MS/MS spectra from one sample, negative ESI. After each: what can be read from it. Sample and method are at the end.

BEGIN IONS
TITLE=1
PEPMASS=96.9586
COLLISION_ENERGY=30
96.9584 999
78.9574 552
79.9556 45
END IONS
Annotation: Likely inorganic or metal-containing ion. (p = 0.65). Eluted at 7.4 min.

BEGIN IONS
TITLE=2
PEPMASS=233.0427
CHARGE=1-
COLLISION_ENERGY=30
165.0540 999
102.0036 441
233.0438 420 C12H9O5- (precursor)
102.9997 329
147.0436 260 C9H7O2-
101.0033 204
192.9899 66
212.9960 65
146.0811 63
166.0582 54
190.0189 49
189.0166 41
END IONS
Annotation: Likely formula C12H10O5 ([M-H]-, ion C12H9O5-). (p = 0.74). Eluted at 7.9 min.
Candidates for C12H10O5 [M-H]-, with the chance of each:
6-(2,4-dihydroxyphenyl)benzene-1,2,4-triol, Oc1ccc(-c2cc(O)cc(O)c2O)c(O)c1: 10%
Phloroglucide, Oc1cc(O)cc(-c2c(O)cc(O)cc2O)c1: 9%
something else: 81%

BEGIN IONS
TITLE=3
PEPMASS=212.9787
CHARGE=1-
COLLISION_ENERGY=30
168.9890 999 C3F7-
192.9904 275
172.9838 42
END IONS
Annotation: Likely PFBA, O=C(O)C(F)(F)C(F)(F)C(F)(F)F (C4HF7O2, [M-H]-). This scan alone may not settle the call. (p = 0.89). Eluted at 8.4 min.
Candidates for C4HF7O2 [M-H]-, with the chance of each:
PFBA, O=C(O)C(F)(F)C(F)(F)C(F)(F)F: 89%
something else: 11%

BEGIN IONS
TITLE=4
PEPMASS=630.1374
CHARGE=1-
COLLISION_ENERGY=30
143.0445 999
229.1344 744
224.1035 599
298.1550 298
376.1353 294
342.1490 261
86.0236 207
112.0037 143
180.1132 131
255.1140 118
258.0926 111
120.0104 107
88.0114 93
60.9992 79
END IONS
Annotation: No confident formula. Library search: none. Eluted at 9.1 min.

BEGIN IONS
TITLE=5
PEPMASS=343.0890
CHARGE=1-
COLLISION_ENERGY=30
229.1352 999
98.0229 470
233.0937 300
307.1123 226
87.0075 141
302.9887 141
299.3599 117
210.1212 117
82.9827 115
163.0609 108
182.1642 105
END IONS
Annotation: The ion is C15H20ClN2O3S-. Another ion of the same compound would help confirm this. Eluted at 9.5 min.

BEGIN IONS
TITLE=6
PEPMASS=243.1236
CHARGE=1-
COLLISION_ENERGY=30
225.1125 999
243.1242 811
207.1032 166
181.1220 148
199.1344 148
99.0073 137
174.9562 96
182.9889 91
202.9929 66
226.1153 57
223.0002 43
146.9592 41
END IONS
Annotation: Mass differences fit H2O to 225.1125. Candidate ion formulas, none certain: C12H19O5- 0.94. If right, neutral C12H20O5, [M-H]-. Assuming C12H19O5-: peaks explained: 225.1125 C12H17O4-, 181.1220 C11H17O2-, 99.0073 C4H3O3-. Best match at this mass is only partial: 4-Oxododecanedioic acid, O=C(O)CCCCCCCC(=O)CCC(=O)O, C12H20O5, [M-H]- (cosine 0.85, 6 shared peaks). Eluted at 10.2 min.

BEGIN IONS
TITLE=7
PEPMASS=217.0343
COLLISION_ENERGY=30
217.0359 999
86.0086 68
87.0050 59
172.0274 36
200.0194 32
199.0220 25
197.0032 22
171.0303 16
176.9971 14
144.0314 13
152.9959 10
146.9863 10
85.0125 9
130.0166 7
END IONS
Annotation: Mass differences fit H2O to 199.0220. No confident formula. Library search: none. Eluted at 11.2 min.

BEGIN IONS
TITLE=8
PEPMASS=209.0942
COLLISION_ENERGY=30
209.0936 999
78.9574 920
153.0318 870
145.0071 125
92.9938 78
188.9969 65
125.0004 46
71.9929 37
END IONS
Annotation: Ion formula probably C8H18O4P-. Eluted at 11.7 min.

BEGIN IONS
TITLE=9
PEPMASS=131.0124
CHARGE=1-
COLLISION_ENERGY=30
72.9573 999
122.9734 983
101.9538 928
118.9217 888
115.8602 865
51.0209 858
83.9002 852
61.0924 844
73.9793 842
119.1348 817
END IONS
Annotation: Likely inorganic or metal-containing ion. (p = 0.65). Eluted at 11.7 min.

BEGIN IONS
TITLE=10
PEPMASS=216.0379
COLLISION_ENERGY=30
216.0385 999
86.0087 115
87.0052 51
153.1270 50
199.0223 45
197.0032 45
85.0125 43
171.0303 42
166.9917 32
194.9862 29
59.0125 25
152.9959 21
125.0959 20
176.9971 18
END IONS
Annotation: No confident formula. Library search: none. Eluted at 12.0 min.

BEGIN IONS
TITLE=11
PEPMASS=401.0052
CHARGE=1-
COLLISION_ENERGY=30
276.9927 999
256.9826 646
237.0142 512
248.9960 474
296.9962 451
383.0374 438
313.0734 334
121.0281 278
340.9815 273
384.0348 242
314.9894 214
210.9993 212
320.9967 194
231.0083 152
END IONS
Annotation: Mass differences fit C2H4O2 to 340.9815. No confident formula. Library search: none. Eluted at 12.3 min.

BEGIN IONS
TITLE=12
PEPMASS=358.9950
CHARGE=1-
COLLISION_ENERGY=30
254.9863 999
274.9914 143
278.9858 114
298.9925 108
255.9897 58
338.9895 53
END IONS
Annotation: Candidate ion formulas, none certain: C15H7ClF3O5- 0.22. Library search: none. Eluted at 12.4 min.

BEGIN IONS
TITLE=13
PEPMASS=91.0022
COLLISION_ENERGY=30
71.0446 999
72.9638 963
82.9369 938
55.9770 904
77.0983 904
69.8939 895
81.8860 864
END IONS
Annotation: Likely inorganic or metal-containing ion. (p = 0.65). Eluted at 13.0 min.

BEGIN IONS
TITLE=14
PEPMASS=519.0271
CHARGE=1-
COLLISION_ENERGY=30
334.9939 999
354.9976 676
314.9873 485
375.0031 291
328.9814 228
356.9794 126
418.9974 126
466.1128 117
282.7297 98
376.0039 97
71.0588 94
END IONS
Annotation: Candidate ion formulas, none certain: C22H16ClN2O9S- 0.10. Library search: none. Eluted at 13.3 min.

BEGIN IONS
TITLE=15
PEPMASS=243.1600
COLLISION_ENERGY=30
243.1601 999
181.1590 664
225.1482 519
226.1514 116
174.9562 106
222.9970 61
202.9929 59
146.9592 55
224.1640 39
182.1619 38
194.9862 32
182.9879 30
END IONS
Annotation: Mass differences fit H2O to 225.1482. Candidate ion formulas, none certain: C13H23O4- 0.91. If right, neutral C13H24O4, [M-H]-. Assuming C13H23O4-: main product ions: 225.1482 C13H21O3-, 181.1590 C12H21O-. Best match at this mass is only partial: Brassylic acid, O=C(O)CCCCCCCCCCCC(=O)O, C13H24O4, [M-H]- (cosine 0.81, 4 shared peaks). Eluted at 13.4 min.

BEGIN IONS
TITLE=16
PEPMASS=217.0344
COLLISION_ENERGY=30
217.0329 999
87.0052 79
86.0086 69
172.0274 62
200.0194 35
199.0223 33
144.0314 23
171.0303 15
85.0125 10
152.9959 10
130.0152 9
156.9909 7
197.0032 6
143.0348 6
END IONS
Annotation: Mass differences fit H2O to 199.0223. No confident formula. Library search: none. Eluted at 13.7 min.

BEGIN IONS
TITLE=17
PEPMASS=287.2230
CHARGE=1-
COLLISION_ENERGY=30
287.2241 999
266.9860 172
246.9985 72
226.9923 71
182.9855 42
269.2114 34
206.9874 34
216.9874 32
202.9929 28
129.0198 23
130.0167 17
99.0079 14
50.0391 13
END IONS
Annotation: Mass differences fit H2O to 269.2114. No confident formula. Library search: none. Eluted at 14.0 min.

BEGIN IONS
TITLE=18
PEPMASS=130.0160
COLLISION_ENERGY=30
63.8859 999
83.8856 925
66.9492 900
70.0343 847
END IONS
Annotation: Likely inorganic or metal-containing ion. (p = 0.65). Eluted at 14.4 min.

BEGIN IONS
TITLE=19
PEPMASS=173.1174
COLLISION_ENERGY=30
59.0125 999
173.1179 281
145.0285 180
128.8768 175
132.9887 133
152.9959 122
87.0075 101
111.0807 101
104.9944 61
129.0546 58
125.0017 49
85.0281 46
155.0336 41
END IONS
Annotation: No confident formula. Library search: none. Eluted at 14.4 min.

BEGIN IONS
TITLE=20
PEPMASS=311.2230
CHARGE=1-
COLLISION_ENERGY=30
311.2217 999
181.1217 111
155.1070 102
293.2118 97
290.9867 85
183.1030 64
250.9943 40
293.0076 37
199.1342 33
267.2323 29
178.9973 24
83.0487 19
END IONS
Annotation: Possibly a dimer of the ion at 155.1070. Mass differences fit CO2 to 267.2323. No confident formula. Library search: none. Eluted at 14.6 min.

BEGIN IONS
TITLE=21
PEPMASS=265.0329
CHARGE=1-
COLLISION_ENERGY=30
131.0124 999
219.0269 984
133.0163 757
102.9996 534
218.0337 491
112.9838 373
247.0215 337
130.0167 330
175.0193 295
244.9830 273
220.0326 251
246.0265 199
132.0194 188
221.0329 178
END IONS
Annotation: Mass differences fit H2O to 247.0215, CH2O2 to 219.0269. No confident formula. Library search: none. Eluted at 15.1 min.

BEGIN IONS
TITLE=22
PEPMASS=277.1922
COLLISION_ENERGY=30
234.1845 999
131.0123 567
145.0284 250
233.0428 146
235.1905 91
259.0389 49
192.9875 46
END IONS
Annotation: Mass differences fit HNCO to 234.1845. Candidate ion formulas, none certain: C16H25N2O2- 0.91. If right, neutral C16H26N2O2, [M-H]-. Assuming C16H25N2O2-: peaks explained: 234.1845 C15H24NO-, 145.0284 C9H5O2-. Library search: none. The spectrum may be mixed. Eluted at 15.2 min.

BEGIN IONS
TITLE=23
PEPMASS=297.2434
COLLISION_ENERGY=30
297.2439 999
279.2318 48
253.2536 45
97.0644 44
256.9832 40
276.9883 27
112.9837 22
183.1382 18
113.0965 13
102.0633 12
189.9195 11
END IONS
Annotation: Mass differences fit H2O to 279.2318. No confident formula. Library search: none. Eluted at 17.3 min.

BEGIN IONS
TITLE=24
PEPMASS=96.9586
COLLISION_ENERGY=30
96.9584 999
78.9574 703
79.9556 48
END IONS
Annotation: Likely inorganic or metal-containing ion. (p = 0.65). Eluted at 18.7 min.

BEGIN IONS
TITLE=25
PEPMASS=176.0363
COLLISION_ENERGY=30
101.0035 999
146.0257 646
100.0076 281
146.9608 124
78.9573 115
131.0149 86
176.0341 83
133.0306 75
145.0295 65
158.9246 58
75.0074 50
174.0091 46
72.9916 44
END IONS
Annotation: Mass differences fit CH2O to 146.0257, C2H5NO2 to 101.0035. No confident formula. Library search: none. Eluted at 20.8 min.

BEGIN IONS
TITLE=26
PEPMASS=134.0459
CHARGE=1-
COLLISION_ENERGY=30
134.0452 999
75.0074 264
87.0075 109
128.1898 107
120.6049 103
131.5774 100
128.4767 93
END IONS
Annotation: The ion is C4H8NO4-. This scan alone may not settle the call. Eluted at 25.0 min.

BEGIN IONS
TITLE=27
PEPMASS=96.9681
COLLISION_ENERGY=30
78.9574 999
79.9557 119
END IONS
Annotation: Likely inorganic or metal-containing ion. (p = 0.65). Eluted at 25.4 min.

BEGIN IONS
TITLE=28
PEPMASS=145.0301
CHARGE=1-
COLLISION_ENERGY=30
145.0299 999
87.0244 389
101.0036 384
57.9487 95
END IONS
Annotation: Ion formula probably C2H5N6S-. Eluted at 25.5 min.

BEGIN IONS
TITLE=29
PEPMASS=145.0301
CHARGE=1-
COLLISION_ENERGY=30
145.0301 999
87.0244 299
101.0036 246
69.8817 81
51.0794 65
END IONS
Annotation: Ion formula probably C2H5N6S-. Eluted at 27.4 min.

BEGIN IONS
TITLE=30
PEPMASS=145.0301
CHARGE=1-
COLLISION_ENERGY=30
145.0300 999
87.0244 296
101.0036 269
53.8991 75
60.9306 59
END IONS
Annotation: Ion formula probably C2H5N6S-. Eluted at 28.3 min.

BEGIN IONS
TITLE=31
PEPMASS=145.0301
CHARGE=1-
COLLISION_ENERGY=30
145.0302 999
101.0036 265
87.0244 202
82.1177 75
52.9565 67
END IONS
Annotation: Ion formula probably C2H5N6S-. Eluted at 29.5 min.

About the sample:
Organism: Homo sapiens
Acquired on: Agilent 6545 QTOF
Preparation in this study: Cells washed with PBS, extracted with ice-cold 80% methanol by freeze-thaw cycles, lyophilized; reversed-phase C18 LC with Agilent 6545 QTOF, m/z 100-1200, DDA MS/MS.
Strain: MDA-MB-231
Extract: 80% methanol
Material: breast cancer cells
Genotype: control (empty vector)
Sample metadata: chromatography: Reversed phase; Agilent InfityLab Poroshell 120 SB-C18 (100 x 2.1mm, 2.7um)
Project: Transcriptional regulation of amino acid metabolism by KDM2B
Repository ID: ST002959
